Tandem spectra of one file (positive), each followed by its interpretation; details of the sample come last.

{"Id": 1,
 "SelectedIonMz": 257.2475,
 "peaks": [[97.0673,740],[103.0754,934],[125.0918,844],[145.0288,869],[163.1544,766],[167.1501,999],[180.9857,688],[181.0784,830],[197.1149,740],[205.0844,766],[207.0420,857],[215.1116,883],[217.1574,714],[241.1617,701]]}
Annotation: No annotation. Retention time: 85 s.

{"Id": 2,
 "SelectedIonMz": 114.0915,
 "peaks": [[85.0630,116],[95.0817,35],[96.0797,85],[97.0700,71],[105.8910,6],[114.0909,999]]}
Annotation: Likely formula C6H11NO ([M+H]+, ion C6H12NO+). Retention time: 86 s.

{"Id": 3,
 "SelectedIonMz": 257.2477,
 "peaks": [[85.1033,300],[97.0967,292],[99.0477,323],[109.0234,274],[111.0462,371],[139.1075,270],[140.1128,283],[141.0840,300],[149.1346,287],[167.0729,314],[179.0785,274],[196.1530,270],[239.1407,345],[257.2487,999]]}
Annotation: Ion formula probably C16H33O2+. Some main peaks are unassigned, so the spectrum may be mixed. Retention time: 86 s.

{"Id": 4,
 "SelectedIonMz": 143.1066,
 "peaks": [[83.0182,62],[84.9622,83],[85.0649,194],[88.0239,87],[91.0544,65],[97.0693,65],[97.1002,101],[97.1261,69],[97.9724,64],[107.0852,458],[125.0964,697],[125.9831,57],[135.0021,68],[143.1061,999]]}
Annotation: Likely formula C8H14O2 ([M+H]+, ion C8H15O2+). This scan alone may not settle the call. Retention time: 87 s.
Fragment ions: m/z 85.0649 C5H9O+ (loss of C3H6O); m/z 91.0544 C7H7+ (loss of CH8O2); m/z 97.1002 C7H13+ (loss of CH2O2); m/z 107.0852 C8H11+ (loss of 2 H2O); m/z 125.0964 C8H13O+ (loss of H2O); m/z 143.1061 precursor

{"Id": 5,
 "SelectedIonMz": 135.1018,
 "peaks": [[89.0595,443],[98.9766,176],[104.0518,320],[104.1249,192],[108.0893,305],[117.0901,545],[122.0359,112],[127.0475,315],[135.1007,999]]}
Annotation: Likely formula C6H14O3 ([M+H]+, ion C6H15O3+). Retention time: 89 s.

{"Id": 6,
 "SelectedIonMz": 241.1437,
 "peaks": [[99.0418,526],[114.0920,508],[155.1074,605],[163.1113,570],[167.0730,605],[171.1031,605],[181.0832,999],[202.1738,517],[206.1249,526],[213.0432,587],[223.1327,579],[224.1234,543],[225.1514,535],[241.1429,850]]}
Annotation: Ion formula probably C13H21O4+. Some main peaks are unassigned, so the spectrum may be mixed. Retention time: 92 s.

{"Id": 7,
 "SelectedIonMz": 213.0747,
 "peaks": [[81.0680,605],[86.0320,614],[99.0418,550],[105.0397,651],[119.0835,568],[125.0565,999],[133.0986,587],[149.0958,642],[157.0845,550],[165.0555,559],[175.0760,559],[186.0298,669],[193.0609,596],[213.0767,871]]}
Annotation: Ion formula probably C10H13O5+. This scan alone may not settle the call. Some main peaks are unassigned, so the spectrum may be mixed. Retention time: 93 s.

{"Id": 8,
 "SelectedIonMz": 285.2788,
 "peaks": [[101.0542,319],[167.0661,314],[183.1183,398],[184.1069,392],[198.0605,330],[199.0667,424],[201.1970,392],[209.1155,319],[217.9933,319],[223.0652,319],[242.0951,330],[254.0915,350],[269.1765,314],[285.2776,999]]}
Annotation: Ion formula probably C18H37O2+. Some main peaks are unassigned, so the spectrum may be mixed. Retention time: 94 s.

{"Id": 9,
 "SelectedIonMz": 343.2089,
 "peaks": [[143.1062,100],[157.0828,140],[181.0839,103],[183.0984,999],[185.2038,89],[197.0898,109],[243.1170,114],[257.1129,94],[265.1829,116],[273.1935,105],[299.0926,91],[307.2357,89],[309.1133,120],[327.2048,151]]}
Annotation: Ion formula probably C16H32NaO6+. Retention time: 95 s.
Fragment ions: m/z 143.1062 C8H15O2+; m/z 157.0828 C6H14NaO3+; m/z 181.0839 C8H14NaO3+; m/z 183.0984 C8H16NaO3+

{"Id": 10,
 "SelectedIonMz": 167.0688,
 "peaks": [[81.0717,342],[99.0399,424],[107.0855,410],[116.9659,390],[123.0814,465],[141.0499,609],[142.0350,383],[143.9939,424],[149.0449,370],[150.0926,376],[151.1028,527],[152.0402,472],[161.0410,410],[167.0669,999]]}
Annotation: By mass alone: 107.0855 C8H11+. Retention time: 96 s.

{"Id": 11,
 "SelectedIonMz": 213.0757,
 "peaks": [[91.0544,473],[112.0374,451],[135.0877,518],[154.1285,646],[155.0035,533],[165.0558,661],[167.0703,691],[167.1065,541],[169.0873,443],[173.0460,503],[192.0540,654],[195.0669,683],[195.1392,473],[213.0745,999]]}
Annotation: Ion formula probably C10H13O5+. This scan alone may not settle the call. Some main peaks are unassigned, so the spectrum may be mixed. Retention time: 101 s.

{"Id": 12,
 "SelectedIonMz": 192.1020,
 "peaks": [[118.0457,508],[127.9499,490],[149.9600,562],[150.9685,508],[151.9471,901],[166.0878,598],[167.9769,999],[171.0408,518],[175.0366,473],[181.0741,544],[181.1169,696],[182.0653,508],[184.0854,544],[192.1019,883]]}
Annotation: Ion formula probably C11H14NO2+. Some main peaks are unassigned, so the spectrum may be mixed. Retention time: 102 s.

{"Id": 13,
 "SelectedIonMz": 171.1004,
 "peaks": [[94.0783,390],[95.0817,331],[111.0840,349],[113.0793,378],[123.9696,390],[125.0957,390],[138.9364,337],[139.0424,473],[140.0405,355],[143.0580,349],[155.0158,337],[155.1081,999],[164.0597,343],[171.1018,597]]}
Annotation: The ion is C9H15O3+. This scan alone may not settle the call. Some main peaks are unassigned, so the spectrum may be mixed. Retention time: 104 s.

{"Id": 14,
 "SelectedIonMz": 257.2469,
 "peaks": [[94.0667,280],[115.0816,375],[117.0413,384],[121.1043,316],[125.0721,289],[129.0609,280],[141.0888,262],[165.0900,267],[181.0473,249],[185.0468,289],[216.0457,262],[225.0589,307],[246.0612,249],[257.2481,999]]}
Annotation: Ion formula probably C16H33O2+. This scan alone may not settle the call. Some main peaks are unassigned, so the spectrum may be mixed. Retention time: 104 s.

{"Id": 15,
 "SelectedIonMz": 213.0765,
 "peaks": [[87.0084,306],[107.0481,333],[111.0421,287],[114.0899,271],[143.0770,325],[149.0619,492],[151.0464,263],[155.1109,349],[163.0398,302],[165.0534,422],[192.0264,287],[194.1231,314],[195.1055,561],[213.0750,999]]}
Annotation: Ion formula probably C10H13O5+. This scan alone may not settle the call. Some main peaks are unassigned, so the spectrum may be mixed. Retention time: 105 s.

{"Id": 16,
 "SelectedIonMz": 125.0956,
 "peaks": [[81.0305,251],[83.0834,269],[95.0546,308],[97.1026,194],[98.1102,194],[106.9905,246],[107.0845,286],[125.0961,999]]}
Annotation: Ion formula probably C8H13O+. This scan alone may not settle the call. Retention time: 106 s.

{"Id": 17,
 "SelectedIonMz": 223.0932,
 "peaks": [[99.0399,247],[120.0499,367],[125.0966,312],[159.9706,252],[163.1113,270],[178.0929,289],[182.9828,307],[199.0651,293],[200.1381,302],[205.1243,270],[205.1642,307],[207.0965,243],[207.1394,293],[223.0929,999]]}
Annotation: Ion formula probably C10H16NaO4+. This scan alone may not settle the call. Some main peaks are unassigned, so the spectrum may be mixed. Retention time: 107 s.

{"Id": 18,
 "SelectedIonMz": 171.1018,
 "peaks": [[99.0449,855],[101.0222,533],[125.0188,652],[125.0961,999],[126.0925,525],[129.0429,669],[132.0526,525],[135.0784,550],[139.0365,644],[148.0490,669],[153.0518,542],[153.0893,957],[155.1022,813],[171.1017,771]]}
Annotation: Likely formula C9H14O3 ([M+H]+, ion C9H15O3+). Some main peaks are unassigned, so the spectrum may be mixed. Retention time: 109 s.

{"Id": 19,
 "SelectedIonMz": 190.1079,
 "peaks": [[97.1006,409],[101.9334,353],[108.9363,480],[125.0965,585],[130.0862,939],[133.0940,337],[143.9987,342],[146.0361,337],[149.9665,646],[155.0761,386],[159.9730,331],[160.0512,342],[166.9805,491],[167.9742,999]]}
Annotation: Ion formula probably C8H16NO4+. Some main peaks are unassigned, so the spectrum may be mixed. Retention time: 110 s.

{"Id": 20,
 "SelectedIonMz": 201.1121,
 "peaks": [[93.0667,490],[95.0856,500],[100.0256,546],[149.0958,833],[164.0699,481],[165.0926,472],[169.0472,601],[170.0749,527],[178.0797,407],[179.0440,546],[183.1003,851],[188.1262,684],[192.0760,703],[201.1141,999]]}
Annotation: Losses from the precursor: H2O to 183.1003. By mass alone: 95.0856 C7H11+. Retention time: 113 s.

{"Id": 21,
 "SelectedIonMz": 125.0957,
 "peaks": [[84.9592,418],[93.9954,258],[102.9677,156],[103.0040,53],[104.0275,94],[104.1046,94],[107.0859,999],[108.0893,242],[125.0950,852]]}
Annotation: Ion formula probably C8H13O+. This scan alone may not settle the call. Retention time: 114 s.

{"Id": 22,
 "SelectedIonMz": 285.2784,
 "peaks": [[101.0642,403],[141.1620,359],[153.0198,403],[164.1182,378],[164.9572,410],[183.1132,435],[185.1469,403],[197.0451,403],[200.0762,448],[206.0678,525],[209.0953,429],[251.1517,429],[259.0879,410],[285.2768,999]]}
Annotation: Ion formula probably C18H37O2+. Some main peaks are unassigned, so the spectrum may be mixed. Retention time: 114 s.

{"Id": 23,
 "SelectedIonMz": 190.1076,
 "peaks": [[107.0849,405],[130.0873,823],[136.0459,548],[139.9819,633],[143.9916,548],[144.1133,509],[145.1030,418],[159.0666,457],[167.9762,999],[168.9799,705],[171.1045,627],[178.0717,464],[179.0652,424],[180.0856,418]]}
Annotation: Ion formula probably C8H16NO4+. Some main peaks are unassigned, so the spectrum may be mixed. Retention time: 119 s.

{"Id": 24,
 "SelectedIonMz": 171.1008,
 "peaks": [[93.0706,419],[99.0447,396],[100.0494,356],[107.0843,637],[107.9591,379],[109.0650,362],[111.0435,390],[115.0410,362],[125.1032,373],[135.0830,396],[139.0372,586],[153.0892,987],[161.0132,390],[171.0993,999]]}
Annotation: Losses from the precursor: H2O to 153.0892, CH2O2 + H2O to 107.0843. By mass alone: 100.0494 C3H6N3O+, 99.0447 C5H7O2+, 93.0706 C7H9+. Retention time: 120 s.

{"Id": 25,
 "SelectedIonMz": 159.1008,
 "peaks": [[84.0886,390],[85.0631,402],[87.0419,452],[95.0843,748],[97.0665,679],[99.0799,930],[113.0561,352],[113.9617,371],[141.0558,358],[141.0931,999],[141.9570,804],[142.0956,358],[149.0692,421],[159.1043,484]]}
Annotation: The ion is C8H15O3+. This scan alone may not settle the call. Some main peaks are unassigned, so the spectrum may be mixed. Retention time: 130 s.

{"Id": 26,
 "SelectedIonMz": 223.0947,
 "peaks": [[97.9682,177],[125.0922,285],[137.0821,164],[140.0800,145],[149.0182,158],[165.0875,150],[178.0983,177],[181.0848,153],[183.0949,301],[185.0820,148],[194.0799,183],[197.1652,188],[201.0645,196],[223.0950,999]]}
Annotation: Ion formula probably C10H16NaO4+. This spectrum alone may not be enough to confirm it. Some main peaks are unassigned, so the spectrum may be mixed. Retention time: 134 s.

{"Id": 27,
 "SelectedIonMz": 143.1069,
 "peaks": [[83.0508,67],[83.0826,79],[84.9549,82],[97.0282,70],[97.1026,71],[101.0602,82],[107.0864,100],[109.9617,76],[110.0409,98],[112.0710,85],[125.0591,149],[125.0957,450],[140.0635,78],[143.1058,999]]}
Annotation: The ion is C8H15O2+. Retention time: 138 s.

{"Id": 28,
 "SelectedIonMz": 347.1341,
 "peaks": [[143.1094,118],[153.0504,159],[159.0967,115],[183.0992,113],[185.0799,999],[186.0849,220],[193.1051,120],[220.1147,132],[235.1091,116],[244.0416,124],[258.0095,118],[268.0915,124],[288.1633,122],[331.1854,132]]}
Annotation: The ion is C15H23O9+. This scan alone may not settle the call. Some main peaks are unassigned, so the spectrum may be mixed. Retention time: 139 s.

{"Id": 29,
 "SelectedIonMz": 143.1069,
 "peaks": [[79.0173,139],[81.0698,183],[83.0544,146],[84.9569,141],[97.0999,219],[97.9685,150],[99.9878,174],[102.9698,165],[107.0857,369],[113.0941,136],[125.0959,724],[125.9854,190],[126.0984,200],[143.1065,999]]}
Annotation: Likely formula C8H14O2 ([M+H]+, ion C8H15O2+). Retention time: 139 s.

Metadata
Species: Homo sapiens
Acquired on: maXis
This injection: material: house wall surface swab
Data set: Amazon urbanization skin and environmental samples
Repository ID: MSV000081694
